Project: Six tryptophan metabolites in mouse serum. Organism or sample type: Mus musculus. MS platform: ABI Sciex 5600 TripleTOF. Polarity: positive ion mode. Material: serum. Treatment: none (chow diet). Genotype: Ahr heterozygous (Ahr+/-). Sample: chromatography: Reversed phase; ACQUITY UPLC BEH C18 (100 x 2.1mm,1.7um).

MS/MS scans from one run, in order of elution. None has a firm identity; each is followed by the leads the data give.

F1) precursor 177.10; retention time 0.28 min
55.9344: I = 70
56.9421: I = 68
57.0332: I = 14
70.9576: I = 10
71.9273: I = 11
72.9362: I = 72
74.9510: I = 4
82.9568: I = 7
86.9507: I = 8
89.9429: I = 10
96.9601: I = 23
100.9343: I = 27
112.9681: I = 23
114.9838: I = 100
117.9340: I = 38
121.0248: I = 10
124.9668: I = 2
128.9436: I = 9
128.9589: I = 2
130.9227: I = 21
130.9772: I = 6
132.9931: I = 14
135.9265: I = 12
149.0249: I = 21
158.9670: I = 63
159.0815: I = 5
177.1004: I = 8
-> Likely inorganic or metal-containing ion.

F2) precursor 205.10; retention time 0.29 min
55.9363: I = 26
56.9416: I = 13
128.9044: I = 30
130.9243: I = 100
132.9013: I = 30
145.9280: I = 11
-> Likely inorganic or metal-containing ion. A better scan would help confirm this.

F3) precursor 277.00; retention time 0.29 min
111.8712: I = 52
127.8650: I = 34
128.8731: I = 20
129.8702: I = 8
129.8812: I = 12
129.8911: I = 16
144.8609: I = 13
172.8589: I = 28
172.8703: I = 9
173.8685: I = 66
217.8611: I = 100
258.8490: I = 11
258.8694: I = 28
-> Likely inorganic or metal-containing ion. A better scan would help confirm this.
